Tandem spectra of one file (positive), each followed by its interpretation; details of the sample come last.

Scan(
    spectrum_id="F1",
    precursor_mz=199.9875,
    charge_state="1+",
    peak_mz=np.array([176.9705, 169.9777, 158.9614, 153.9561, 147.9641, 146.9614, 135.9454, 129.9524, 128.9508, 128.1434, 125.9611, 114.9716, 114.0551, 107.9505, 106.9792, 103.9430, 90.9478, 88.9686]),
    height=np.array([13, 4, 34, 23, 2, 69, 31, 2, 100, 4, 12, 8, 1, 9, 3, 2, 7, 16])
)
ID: Reads as inorganic or metal-containing ion. Elutes at 6.5 min.

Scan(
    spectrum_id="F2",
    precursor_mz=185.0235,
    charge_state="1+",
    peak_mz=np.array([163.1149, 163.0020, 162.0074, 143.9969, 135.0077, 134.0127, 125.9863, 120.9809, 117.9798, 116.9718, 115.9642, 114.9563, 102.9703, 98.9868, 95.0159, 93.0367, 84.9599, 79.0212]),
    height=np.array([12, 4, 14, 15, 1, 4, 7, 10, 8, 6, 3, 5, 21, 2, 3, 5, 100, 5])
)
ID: Likely calcium adduct ion: CaC5H9N2O3+. Elutes at 6.0 min.

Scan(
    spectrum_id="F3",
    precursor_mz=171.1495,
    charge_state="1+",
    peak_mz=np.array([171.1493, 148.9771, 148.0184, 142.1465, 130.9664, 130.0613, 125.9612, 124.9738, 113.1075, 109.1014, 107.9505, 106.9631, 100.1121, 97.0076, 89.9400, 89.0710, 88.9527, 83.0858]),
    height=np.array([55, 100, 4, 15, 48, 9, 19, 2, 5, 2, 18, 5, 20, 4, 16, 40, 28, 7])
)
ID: C9H19N2O+; most likely C9H18N2O as [M+H]+. No structure assigned. Some main peaks are unassigned, so the spectrum may be mixed. Elutes at 6.3 min.

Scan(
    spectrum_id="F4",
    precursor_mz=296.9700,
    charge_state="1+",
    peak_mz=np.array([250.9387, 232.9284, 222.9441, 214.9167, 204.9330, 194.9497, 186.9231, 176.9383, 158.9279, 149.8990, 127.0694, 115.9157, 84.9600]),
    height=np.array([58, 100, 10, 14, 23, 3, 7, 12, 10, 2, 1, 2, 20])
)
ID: Reads as inorganic or metal-containing ion. Elutes at 6.4 min.

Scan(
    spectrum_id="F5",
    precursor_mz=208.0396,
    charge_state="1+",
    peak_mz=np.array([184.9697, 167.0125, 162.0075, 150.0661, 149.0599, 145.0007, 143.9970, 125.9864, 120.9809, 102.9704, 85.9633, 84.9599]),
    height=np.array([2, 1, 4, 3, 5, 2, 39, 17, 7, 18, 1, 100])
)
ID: Likely calcium adduct ion: CaC7H10N3O2+. Elutes at 6.2 min.

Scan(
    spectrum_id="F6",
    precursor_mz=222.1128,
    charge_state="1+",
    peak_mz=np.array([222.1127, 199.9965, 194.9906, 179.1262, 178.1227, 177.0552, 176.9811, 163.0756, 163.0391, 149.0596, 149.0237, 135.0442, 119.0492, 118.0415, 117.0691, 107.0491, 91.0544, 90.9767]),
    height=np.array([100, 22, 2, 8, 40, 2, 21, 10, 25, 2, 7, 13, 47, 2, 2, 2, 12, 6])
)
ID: Ion formula probably C12H16NO3+. Elutes at 6.4 min.
Peak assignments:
222.1127 precursor
178.1227 C11H16NO+
177.0552 C10H9O3+
163.0756 C10H11O2+
163.0391 C9H7O3+
149.0596 C9H9O2+
149.0237 C8H5O3+
135.0442 C8H7O2+
119.0492 C8H7O+
117.0691 C9H9+
107.0491 C7H7O+
91.0544 C7H7+

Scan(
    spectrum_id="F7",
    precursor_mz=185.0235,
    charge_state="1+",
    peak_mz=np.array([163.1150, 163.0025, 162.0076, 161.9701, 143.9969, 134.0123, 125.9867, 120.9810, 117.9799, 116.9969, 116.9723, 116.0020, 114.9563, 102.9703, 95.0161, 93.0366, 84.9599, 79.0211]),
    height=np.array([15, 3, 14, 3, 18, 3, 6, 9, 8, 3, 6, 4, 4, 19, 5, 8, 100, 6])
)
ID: Likely calcium adduct ion: CaC5H9N2O3+. This scan alone may not settle the call. Elutes at 6.4 min.

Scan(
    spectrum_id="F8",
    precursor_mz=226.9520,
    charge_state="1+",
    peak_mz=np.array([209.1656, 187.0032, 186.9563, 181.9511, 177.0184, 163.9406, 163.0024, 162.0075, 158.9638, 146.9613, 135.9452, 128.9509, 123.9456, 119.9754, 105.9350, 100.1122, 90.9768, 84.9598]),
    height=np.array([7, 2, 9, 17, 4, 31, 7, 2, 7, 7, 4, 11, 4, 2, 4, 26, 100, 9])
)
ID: Reads as inorganic or metal-containing ion. Elutes at 6.1 min.

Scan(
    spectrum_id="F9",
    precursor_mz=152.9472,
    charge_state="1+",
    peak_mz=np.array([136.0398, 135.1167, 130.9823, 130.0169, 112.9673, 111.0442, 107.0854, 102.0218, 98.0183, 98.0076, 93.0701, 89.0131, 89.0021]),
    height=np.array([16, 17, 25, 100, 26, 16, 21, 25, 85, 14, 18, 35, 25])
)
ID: Unknown. Elutes at 6.6 min.

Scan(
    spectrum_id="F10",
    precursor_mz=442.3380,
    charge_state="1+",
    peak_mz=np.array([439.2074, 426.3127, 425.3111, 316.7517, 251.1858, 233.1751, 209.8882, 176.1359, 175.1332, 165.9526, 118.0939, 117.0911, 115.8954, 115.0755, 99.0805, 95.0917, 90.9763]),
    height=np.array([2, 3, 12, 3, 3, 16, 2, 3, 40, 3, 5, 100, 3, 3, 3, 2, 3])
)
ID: Likely PPG (7), CC(O)COC(C)COC(C)COC(C)COC(C)COC(C)COC(C)CO (C21H44O8, [M+NH4]+). Elutes at 6.9 min.
Peak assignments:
425.3111 C21H45O8+
233.1751 C12H25O4+
175.1332 C9H19O3+
117.0911 C6H13O2+
Candidates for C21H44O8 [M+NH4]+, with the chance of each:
PPG (7), CC(O)COC(C)COC(C)COC(C)COC(C)COC(C)COC(C)CO 75%
CC(O)COCC(C)OCC(C)OCC(C)OCC(C)OCC(C)OCC(C)O 4%
not listed 21%

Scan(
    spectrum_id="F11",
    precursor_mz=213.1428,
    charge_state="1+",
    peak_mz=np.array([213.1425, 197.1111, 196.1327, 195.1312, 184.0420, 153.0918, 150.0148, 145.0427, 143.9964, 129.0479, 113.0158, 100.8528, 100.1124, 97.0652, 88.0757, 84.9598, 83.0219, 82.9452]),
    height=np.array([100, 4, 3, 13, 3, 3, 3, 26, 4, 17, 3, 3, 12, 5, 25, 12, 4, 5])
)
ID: Not annotated. Elutes at 7.0 min.

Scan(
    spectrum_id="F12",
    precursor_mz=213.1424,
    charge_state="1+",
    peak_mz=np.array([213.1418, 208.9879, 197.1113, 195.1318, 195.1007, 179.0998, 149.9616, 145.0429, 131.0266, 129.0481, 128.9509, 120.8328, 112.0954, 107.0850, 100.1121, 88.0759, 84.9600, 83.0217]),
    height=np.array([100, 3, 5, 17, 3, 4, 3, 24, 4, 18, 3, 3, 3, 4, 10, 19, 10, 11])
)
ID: Losses from the precursor: H2O to 195.1318. Elutes at 6.2 min.

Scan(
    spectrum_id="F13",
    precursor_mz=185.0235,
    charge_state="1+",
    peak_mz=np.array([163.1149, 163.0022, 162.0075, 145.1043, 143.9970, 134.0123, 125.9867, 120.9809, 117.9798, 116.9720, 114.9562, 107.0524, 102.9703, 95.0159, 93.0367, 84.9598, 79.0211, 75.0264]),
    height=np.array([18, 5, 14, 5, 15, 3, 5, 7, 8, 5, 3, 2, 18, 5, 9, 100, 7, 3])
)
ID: Likely calcium adduct ion: CaC5H9N2O3+. This scan alone may not settle the call. Elutes at 6.8 min.

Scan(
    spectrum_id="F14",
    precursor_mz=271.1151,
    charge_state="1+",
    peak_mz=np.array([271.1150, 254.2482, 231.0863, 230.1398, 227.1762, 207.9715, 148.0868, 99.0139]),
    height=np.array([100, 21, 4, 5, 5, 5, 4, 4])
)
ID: The ion is C11H20NaO6+. This ion alone may not settle the call. Elutes at 6.2 min.

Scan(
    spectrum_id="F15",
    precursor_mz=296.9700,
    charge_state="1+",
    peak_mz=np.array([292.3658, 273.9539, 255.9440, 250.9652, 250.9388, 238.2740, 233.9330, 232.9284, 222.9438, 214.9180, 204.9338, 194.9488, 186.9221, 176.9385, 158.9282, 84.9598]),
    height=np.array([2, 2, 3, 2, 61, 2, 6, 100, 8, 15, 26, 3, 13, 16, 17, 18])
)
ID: Reads as inorganic or metal-containing ion. Elutes at 7.0 min.

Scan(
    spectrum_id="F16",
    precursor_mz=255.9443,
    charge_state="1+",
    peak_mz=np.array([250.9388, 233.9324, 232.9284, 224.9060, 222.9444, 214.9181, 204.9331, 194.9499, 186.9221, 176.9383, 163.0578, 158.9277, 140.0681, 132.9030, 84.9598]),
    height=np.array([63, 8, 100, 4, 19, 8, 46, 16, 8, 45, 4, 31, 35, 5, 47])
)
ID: Reads as inorganic or metal-containing ion. Elutes at 6.7 min.

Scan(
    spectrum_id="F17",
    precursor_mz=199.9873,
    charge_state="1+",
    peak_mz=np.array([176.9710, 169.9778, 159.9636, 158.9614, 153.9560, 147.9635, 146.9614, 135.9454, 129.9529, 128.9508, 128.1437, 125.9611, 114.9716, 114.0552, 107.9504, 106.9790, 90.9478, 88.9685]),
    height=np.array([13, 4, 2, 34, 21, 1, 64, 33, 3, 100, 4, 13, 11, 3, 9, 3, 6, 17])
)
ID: Reads as inorganic or metal-containing ion. Elutes at 6.2 min.

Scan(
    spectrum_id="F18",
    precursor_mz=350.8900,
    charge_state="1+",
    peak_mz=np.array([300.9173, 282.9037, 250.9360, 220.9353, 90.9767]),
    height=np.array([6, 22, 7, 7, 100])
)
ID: Reads as inorganic or metal-containing ion. Elutes at 6.8 min.

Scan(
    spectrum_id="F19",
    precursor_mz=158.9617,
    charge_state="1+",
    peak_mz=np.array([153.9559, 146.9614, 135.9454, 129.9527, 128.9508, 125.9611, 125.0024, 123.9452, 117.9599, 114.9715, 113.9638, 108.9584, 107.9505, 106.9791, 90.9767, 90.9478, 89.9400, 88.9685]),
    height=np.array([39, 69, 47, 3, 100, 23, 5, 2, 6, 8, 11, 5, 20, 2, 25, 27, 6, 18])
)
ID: Reads as inorganic or metal-containing ion. Elutes at 6.0 min.

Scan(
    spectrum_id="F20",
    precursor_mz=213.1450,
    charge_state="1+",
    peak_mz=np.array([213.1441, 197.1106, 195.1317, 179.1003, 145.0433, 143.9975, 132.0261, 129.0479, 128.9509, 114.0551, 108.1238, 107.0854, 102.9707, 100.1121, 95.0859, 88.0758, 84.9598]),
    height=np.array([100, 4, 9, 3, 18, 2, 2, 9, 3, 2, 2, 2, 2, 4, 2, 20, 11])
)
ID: Not annotated. Elutes at 6.9 min.

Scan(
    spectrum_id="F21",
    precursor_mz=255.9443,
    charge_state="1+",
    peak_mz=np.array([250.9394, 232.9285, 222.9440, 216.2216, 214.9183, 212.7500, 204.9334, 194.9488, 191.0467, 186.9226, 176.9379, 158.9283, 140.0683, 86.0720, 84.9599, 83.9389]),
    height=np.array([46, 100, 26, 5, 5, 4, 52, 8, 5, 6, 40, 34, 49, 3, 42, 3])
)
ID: Reads as inorganic or metal-containing ion. Elutes at 6.4 min.

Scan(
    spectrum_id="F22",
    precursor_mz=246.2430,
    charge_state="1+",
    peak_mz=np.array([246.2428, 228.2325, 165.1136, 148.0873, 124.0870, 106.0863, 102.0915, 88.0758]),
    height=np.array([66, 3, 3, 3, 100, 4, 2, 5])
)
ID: The ion is C14H32NO2+. Elutes at 6.6 min.

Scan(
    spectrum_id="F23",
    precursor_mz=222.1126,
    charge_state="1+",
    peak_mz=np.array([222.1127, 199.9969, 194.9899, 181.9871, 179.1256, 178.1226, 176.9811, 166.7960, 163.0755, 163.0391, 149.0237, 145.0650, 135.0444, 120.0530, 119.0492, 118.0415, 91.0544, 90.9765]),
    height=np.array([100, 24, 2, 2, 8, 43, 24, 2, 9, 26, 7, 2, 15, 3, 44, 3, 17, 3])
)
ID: Ion formula probably C12H16NO3+. Elutes at 6.0 min.
Peak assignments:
222.1127 precursor
178.1226 C11H16NO+
163.0755 C10H11O2+
163.0391 C9H7O3+
149.0237 C8H5O3+
145.0650 C10H9O+
135.0444 C8H7O2+
119.0492 C8H7O+
91.0544 C7H7+

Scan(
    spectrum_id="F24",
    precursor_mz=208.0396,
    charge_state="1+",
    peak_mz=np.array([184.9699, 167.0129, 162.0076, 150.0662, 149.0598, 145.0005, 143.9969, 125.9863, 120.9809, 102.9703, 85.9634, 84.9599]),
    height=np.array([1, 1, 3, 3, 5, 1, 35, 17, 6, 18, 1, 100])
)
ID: Likely calcium adduct ion: CaC7H10N3O2+. Elutes at 6.7 min.

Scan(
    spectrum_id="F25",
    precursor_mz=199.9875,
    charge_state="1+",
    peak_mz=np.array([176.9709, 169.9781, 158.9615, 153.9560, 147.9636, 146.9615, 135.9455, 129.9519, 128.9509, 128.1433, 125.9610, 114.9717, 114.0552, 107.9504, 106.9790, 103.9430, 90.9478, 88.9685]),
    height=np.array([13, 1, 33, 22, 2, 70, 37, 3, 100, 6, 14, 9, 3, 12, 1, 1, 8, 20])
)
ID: Reads as inorganic or metal-containing ion. Elutes at 6.9 min.

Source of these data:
MS platform: Q Exactive
Study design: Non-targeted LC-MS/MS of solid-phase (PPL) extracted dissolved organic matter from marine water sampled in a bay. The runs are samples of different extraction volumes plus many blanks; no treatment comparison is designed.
Run type: blank
Project: Marine DOM Hawaii K-Bay Survey
Repository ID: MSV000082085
